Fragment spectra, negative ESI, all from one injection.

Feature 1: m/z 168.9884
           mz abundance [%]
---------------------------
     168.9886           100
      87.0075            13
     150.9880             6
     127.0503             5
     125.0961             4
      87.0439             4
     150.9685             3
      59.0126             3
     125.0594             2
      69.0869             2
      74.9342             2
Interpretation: Reads as inorganic or metal-containing ion. A better scan would help confirm this. Confidence 0.78. RT = 4.3 min CE 30.

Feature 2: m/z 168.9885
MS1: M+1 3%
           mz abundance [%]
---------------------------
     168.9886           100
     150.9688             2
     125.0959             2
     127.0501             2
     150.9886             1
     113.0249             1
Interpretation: Reads as inorganic or metal-containing ion. A better scan would help confirm this. Confidence 0.78. RT = 4.4 min CE 30.

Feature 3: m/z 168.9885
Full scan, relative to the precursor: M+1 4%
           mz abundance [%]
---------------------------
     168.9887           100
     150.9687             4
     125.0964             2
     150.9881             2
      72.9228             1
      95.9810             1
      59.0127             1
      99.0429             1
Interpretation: Reads as inorganic or metal-containing ion. A better scan would help confirm this. Confidence 0.78. RT = 4.5 min CE 30.

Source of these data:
Source: Homo sapiens
Acquired on: Thermo Q Exactive Plus Orbitrap
Method: HILIC amide, negative mode, 1,2-13C-glucose labelling
Treatment: KEAP1 inhibitor
Time: end of labelling (14.5 h)
Material: cell culture medium
Genotype: wild type
Strain: H441
Project: NRF2 supports non-small cell lung cancer growth independently of CBP/p300-enhanced glutathione synthesis: Using 1,2-13C-glucose to measure PPP Flux in A549 cells (Part 3 of 3)
